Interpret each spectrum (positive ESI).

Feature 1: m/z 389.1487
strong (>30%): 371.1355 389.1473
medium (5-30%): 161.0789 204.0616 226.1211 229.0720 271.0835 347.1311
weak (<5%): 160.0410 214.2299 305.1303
Ion formula probably C21H22N2NaO4+. Retention time: 6.6 min.

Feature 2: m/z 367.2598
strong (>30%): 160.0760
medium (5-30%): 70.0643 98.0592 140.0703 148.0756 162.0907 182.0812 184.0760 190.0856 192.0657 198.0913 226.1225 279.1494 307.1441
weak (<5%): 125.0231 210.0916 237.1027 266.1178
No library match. Ranked ion formulas (unconfirmed): C20H35N2O4+ (68% of fragment height). Fragments with one fitting formula: 140.0703 C7H10NO2+, 70.0643 C4H8N+. Retention time: 6.6 min.

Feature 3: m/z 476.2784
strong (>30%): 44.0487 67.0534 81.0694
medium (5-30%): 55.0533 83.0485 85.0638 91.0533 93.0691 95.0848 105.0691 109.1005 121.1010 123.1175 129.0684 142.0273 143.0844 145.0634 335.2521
Tentatively the lipid LPE 18:3 (C23H42NO7P, [M+H]+). A better scan would help confirm this. Retention time: 6.7 min.

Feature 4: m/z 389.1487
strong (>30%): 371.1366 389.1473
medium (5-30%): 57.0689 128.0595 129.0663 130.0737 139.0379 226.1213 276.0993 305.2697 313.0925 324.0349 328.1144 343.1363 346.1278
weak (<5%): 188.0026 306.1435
Ion C21H22N2NaO4+, likely [M+Na]+ of C21H22N2O4; structure open. Another ion of the same compound would help confirm this. Retention time: 6.7 min.

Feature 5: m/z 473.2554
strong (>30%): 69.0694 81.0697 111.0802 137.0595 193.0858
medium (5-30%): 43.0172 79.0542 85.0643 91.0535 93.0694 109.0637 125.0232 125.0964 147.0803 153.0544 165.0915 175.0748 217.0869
Ion C27H37O7+, likely [M+H]+ of C27H36O7; structure open. Retention time: 6.7 min.

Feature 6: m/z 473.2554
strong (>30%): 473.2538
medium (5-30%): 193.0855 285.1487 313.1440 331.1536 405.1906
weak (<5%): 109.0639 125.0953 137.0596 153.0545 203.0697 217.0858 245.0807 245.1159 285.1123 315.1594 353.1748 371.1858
Peaks explained: 405.1906 C22H29O7+, 313.1440 C19H21O4+. Ion C27H37O7+, likely [M+H]+ of C27H36O7; structure open. Retention time: 6.8 min.
Ranked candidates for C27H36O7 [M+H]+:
- Avertoxin D, CCC1OC2OC(C=CC=CC=Cc3oc(=O)c4c(c3C)OC(C)C4(C)C)C(O)C2(C)C1(C)O 0.39
- Avertoxin A, CCC1OC2OC(C=CC=CC=Cc3oc(=O)cc(OCC=C(C)C)c3C)C(O)C2(C)C1(C)O 0.05
- other 0.56

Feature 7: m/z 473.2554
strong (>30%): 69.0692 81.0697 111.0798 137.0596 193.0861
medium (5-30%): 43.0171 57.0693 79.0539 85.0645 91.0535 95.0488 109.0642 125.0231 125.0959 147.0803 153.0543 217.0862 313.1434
Assigned ions: 137.0596 C8H9O2+, 69.0692 C5H9+. Ion C27H37O7+, likely [M+H]+ of C27H36O7; structure open. Retention time: 6.8 min.

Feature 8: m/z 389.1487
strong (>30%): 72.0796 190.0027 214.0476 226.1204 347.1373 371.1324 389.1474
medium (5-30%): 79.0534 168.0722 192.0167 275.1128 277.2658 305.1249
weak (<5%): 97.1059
Ion C21H22N2NaO4+, likely [M+Na]+ of C21H22N2O4; structure open. Another ion of the same compound would help confirm this. Retention time: 6.8 min.

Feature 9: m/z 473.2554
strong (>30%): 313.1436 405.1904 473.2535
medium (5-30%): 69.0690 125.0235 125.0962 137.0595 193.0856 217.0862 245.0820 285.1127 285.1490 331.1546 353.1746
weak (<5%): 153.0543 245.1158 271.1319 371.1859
Ion C27H37O7+, likely [M+H]+ of C27H36O7; structure open. Retention time: 6.8 min.
Ranked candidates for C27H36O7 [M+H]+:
- Avertoxin D, CCC1OC2OC(C=CC=CC=Cc3oc(=O)c4c(c3C)OC(C)C4(C)C)C(O)C2(C)C1(C)O 0.39
- Avertoxin A, CCC1OC2OC(C=CC=CC=Cc3oc(=O)cc(OCC=C(C)C)c3C)C(O)C2(C)C1(C)O 0.05
- other 0.56

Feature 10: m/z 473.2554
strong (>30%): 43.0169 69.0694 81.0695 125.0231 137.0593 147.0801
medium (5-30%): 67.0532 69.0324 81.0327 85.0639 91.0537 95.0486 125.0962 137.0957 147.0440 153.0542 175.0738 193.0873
Ion C27H37O7+, likely [M+H]+ of C27H36O7; structure open. Retention time: 6.8 min.

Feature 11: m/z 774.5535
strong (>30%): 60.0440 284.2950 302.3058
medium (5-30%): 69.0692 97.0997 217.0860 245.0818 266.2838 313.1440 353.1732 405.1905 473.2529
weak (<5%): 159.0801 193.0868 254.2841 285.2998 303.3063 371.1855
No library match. No formula scored well. Fragments with one fitting formula: 69.0692 C5H9+, 60.0440 C2H6NO+. Retention time: 6.8 min.

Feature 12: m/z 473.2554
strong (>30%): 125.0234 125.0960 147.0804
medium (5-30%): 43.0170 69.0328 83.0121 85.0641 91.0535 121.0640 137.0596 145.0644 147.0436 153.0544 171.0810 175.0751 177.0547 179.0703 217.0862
Fragments: 147.0804 C10H11O+, 125.0960 C8H13O+, 125.0234 C6H5O3+. Tentatively Avertoxin A, CCC1OC2OC(C=CC=CC=Cc3oc(=O)cc(OCC=C(C)C)c3C)C(O)C2(C)C1(C)O or a related isomer (C27H36O7, [M+H]+). Retention time: 6.9 min.
Ranked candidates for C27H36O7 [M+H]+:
- Avertoxin A, CCC1OC2OC(C=CC=CC=Cc3oc(=O)cc(OCC=C(C)C)c3C)C(O)C2(C)C1(C)O 0.33
- other 0.67

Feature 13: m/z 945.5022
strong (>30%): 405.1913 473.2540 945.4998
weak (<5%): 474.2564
Ion C54H73O14+, likely [2M+H]+ of C27H36O7; structure open. Another ion of the same compound would help confirm this. Retention time: 6.9 min.

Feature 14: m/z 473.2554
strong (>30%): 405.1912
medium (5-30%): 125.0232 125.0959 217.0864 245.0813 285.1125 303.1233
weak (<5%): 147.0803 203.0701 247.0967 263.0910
Likely Avertoxin A, CCC1OC2OC(C=CC=CC=Cc3oc(=O)cc(OCC=C(C)C)c3C)C(O)C2(C)C1(C)O (C27H36O7, [M+H]+). Likely class: Furofurans. Retention time: 6.9 min.
Ranked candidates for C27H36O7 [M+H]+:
- Avertoxin A, CCC1OC2OC(C=CC=CC=Cc3oc(=O)cc(OCC=C(C)C)c3C)C(O)C2(C)C1(C)O 0.71
- other 0.29

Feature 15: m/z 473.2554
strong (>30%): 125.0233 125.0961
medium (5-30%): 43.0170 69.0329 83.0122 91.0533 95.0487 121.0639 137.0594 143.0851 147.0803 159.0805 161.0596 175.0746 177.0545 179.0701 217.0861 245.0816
Tentatively Avertoxin A, CCC1OC2OC(C=CC=CC=Cc3oc(=O)cc(OCC=C(C)C)c3C)C(O)C2(C)C1(C)O or a related isomer (C27H36O7, [M+H]+). Retention time: 6.9 min.
Ranked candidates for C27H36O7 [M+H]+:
- Avertoxin A, CCC1OC2OC(C=CC=CC=Cc3oc(=O)cc(OCC=C(C)C)c3C)C(O)C2(C)C1(C)O 0.33
- other 0.67

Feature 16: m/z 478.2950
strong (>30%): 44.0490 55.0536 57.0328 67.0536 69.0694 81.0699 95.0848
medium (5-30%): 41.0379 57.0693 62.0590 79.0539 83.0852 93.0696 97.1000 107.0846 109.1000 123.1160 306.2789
Ion C23H45NO7P+, likely [M+H]+ of C23H44NO7P; structure open. Likely class: Glycerophospholipids. Retention time: 6.9 min.

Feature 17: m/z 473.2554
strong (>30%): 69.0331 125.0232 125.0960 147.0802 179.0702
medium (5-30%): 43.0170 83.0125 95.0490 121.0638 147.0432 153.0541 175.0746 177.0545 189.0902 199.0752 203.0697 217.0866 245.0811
Tentatively Avertoxin A, CCC1OC2OC(C=CC=CC=Cc3oc(=O)cc(OCC=C(C)C)c3C)C(O)C2(C)C1(C)O or a related isomer (C27H36O7, [M+H]+). Retention time: 6.9 min.
Ranked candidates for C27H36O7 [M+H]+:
- Avertoxin A, CCC1OC2OC(C=CC=CC=Cc3oc(=O)cc(OCC=C(C)C)c3C)C(O)C2(C)C1(C)O 0.33
- other 0.67

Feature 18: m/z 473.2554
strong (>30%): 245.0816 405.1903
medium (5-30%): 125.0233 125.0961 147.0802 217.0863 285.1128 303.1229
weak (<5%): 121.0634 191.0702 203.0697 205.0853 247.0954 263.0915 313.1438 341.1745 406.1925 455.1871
Likely Avertoxin A, CCC1OC2OC(C=CC=CC=Cc3oc(=O)cc(OCC=C(C)C)c3C)C(O)C2(C)C1(C)O (C27H36O7, [M+H]+). Retention time: 7.0 min.
Ranked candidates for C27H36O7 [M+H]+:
- Avertoxin A, CCC1OC2OC(C=CC=CC=Cc3oc(=O)cc(OCC=C(C)C)c3C)C(O)C2(C)C1(C)O 0.71
- other 0.29

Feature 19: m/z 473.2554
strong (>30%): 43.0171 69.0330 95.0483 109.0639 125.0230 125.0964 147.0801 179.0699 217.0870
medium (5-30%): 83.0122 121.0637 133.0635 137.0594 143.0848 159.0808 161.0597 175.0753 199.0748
Peaks explained: 179.0699 C10H11O3+, 125.0964 C8H13O+, 125.0230 C6H5O3+, 95.0483 C6H7O+, 69.0330 C4H5O+, 43.0171 C2H3O+. Tentatively Avertoxin A, CCC1OC2OC(C=CC=CC=Cc3oc(=O)cc(OCC=C(C)C)c3C)C(O)C2(C)C1(C)O or a related isomer (C27H36O7, [M+H]+). Retention time: 7.0 min.
Ranked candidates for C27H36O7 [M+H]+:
- Avertoxin A, CCC1OC2OC(C=CC=CC=Cc3oc(=O)cc(OCC=C(C)C)c3C)C(O)C2(C)C1(C)O 0.33
- other 0.67

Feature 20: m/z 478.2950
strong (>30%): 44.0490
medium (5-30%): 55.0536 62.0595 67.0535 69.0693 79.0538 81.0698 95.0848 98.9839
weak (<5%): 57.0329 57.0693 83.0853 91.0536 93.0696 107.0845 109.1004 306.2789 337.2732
Ion C23H45NO7P+, likely [M+H]+ of C23H44NO7P; structure open. Likely class: Glycerophospholipids. Retention time: 7.0 min.

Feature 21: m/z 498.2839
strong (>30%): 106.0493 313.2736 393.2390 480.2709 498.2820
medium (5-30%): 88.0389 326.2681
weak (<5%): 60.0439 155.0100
Tentatively the lipid LPS 16:0 (C22H44NO9P, [M+H]+). Retention time: 7.0 min.

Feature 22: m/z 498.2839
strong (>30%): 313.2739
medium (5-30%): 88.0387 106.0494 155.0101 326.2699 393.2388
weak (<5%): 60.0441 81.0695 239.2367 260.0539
Assigned ions: 313.2739 C19H37O3+, 155.0101 C3H8O5P+, 106.0494 C3H8NO3+, 88.0387 C3H6NO2+. Tentatively the lipid LPS 16:0 (C22H44NO9P, [M+H]+). Retention time: 7.0 min.

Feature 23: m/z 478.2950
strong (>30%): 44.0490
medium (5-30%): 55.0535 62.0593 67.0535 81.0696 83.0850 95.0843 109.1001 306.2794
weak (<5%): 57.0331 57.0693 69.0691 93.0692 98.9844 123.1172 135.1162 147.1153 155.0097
Ion C23H45NO7P+, likely [M+H]+ of C23H44NO7P; structure open. Likely class: Glycerophospholipids. Retention time: 7.0 min.

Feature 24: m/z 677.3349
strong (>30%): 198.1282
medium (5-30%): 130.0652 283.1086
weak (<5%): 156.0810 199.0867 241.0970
Ion formula probably C40H45N4O6+. Another ion of the same compound would help confirm this. Retention time: 7.1 min.

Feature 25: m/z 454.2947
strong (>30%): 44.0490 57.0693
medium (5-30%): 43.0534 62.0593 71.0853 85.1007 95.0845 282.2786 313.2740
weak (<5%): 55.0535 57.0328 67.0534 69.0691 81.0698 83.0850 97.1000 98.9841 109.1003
Tentatively the lipid LPE 16:0 (C21H44NO7P, [M+H]+). Retention time: 7.1 min.

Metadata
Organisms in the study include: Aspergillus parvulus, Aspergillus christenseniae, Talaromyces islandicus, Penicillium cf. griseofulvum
Instrument: 6545 Q-TOF LC/MS
Dataset: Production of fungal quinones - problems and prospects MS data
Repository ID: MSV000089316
